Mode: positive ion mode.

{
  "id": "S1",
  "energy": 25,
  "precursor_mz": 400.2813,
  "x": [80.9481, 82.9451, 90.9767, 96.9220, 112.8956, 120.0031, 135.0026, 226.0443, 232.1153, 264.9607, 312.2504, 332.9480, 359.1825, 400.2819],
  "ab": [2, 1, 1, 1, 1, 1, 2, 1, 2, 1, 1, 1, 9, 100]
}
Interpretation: The ion is C20H43KNO4+. This ion alone may not settle the call. Retention time: 1.1 min.

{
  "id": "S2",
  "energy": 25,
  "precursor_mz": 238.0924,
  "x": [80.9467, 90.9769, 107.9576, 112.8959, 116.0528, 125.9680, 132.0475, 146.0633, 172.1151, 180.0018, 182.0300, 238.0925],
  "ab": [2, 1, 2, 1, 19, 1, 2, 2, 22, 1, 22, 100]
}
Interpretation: Neutral losses: C4H8 to 182.0300. Tentative formulas, best first: C9H20NO2S2+, score 0.85. The first would be C9H19NO2S2 as [M+H]+. Under C9H20NO2S2+: main product ions: 182.0300 C5H12NO2S2+, 172.1151 C9H18NS+, 146.0633 C6H12NOS+, 132.0475 C5H10NOS+, 125.9680 CH4NO2S2+, 116.0528 C5H10NS+, 107.9576 CH2NOS2+, 80.9467 HOS2+. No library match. Retention time: 1.1 min.

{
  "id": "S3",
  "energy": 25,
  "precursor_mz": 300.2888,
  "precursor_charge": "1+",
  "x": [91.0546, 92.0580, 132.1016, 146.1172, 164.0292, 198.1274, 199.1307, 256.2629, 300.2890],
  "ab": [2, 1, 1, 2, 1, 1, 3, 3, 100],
  "assignment": ["C7H7+", "", "C6H14NO2+ (C12H24 lost)", "C7H16NO2+ (C11H22 lost)", "", "", "", "C16H34NO+ (C2H4O lost)", "C18H38NO2+ (precursor)"]
}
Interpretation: Tentative composition C18H38NO2+. Retention time: 1.2 min.
Structure candidates for C18H38NO2 [M]+, most likely first: 2-(4-dodecylmorpholin-4-ium-4-yl)ethanol, CCCCCCCCCCCC[N+]1(CCO)CCOCC1 (0.50); not listed (0.50)

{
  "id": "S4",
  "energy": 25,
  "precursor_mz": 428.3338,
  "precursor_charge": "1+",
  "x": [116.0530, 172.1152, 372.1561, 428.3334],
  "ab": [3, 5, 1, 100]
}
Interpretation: The ion is C22H47NNaO5+. This ion alone may not settle the call. Retention time: 1.1 min.

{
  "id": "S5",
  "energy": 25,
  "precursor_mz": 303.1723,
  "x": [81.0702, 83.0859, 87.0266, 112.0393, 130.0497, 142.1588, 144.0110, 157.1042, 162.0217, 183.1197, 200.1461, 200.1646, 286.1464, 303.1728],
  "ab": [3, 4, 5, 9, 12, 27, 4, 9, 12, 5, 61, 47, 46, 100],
  "assignment": ["C6H9+", "C6H11+", "C4H7S+", "C5H6NO2+ (C9H21NOS lost)", "C5H8NO3+ (C9H19NS lost)", "C9H20N+ (C5H7NO3S lost)", "C5H6NO2S+ (C9H21NO lost)", "C9H17S+ (C5H10N2O3 lost)", "C5H8NO3S+ (C9H19N lost)", "C11H19S+ (C3H8N2O3 lost)", "C11H22NS+ (C3H5NO3 lost)", "C11H22NO2+ (C3H5NOS lost)", "C14H24NO3S+ (NH3 lost)", "C14H27N2O3S+ (precursor)"]
}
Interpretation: Likely 2-[(2-octyl-1,3-thiazolidine-4-carbonyl)amino]acetic acid, CCCCCCCCC1NC(C(=O)NCC(=O)O)CS1 or a close isomer (C14H26N2O3S, [M+H]+). Class: Carboxylic acids and derivatives. Retention time: 1.1 min.
Structure candidates for C14H26N2O3S [M+H]+, most likely first: 2-[(2-octyl-1,3-thiazolidine-4-carbonyl)amino]acetic acid, CCCCCCCCC1NC(C(=O)NCC(=O)O)CS1 (0.72); not listed (0.28)

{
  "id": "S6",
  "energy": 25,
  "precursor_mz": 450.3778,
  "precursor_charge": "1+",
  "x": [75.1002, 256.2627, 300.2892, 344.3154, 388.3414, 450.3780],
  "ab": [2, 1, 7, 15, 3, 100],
  "assignment": ["", "", "C18H38NO2+ (C6H14O4 lost)", "C20H42NO3+ (C4H10O3 lost)", "C22H46NO4+ (C2H6O2 lost)", "C24H52NO6+ (precursor)"]
}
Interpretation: Tentative composition C24H52NO6+. This spectrum alone may not be enough to confirm it. Retention time: 1.1 min.
Structure candidates for C24H51NO6 [M+H]+, most likely first: CCCCCCCCCCCCN(CCOCCOCCO)CCOCCOCCO (0.22); not listed (0.78)

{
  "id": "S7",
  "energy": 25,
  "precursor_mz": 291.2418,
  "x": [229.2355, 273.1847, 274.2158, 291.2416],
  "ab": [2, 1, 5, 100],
  "assignment": ["", "", "C18H28NO+ (NH3 lost)", "C18H31N2O+ (precursor)"]
}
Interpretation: Tentative composition C18H31N2O+. Retention time: 1.1 min.

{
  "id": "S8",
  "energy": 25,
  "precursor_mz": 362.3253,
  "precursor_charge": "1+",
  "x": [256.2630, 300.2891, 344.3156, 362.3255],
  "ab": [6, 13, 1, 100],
  "assignment": ["C16H34NO+ (C4H10O3 lost)", "C18H38NO2+ (C2H6O2 lost)", "C20H42NO3+ (H2O lost)", "C20H44NO4+ (precursor)"]
}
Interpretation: Likely formula C20H43NO4 ([M+H]+, ion C20H44NO4+). Class: Organonitrogen compounds. Retention time: 1.1 min.
Structure candidates for C20H43NO4 [M+H]+, most likely first: CCCCCCCCCCCCN(CCOCCO)CCOCCO (0.36); not listed (0.64)

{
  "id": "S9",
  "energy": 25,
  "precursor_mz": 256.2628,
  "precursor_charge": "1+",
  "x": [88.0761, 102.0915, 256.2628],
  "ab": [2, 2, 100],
  "assignment": ["C4H10NO+ (C12H24 lost)", "C5H12NO+ (C11H22 lost)", "C16H34NO+ (precursor)"]
}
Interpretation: Likely formula C16H33NO ([M+H]+, ion C16H34NO+). This scan alone may not settle the call. Retention time: 1.2 min.
Structure candidates for C16H33NO [M+H]+, most likely first: Palmitamide, CCCCCCCCCCCCCCCC(N)=O (0.24); N-methylpentadecanamide, CCCCCCCCCCCCCCC(=O)NC (0.04); N-tetradecylacetamide, CCCCCCCCCCCCCCNC(C)=O (0.04); not listed (0.68)

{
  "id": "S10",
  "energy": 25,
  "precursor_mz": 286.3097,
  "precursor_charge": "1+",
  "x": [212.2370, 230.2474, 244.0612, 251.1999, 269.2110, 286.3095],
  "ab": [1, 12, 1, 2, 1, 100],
  "assignment": ["C14H30N+ (C4H10O lost)", "C14H32NO+ (C4H8 lost)", "", "", "", "C18H40NO+ (precursor)"]
}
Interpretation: Tentative composition C18H40NO+. Retention time: 1.2 min.

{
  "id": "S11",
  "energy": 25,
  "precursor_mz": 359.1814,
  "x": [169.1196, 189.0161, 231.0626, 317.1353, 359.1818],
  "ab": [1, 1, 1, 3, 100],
  "assignment": ["C8H18NaO2+ (C11H10O3 lost)", "C8H6NaO4+ (C11H22O lost)", "C11H12NaO4+ (C8H16O lost)", "C16H22NaO5+ (C3H6 lost)", "C19H28NaO5+ (precursor)"]
}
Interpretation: Likely formula C19H28O5 ([M+Na]+, ion C19H28NaO5+). This scan alone may not settle the call. Retention time: 1.1 min.

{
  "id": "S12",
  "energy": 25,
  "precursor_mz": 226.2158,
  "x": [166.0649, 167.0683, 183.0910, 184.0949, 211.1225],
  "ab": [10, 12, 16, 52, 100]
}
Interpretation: The ion is C14H28NO+. This ion alone may not settle the call. The spectrum may be mixed. Retention time: 1.1 min.

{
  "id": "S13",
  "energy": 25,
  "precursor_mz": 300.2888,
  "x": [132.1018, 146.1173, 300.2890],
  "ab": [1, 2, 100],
  "assignment": ["C6H14NO2+ (C12H24 lost)", "C7H16NO2+ (C11H22 lost)", "C18H38NO2+ (precursor)"]
}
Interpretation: The ion is C18H38NO2+. Retention time: 1.1 min.

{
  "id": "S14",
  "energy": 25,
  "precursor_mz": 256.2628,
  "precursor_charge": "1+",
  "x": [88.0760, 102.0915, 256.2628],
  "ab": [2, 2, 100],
  "assignment": ["C4H10NO+ (C12H24 lost)", "C5H12NO+ (C11H22 lost)", "C16H34NO+ (precursor)"]
}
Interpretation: Likely formula C16H33NO ([M+H]+, ion C16H34NO+). This scan alone may not settle the call. Retention time: 1.1 min.
Structure candidates for C16H33NO [M+H]+, most likely first: Palmitamide, CCCCCCCCCCCCCCCC(N)=O (0.24); N-methylpentadecanamide, CCCCCCCCCCCCCCC(=O)NC (0.04); N-tetradecylacetamide, CCCCCCCCCCCCCCNC(C)=O (0.04); not listed (0.68)

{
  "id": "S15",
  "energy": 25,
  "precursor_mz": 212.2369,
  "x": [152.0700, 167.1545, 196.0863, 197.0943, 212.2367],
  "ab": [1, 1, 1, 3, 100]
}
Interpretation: Tentative composition C14H30N+. Possibly formed in the source. Retention time: 1.1 min.

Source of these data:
Species: Homo sapiens
Instrument: ABI Sciex 6600 TripleTOF
Strain: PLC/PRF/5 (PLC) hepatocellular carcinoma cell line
Genotype: wild type
Material: Cultured cells
Sample: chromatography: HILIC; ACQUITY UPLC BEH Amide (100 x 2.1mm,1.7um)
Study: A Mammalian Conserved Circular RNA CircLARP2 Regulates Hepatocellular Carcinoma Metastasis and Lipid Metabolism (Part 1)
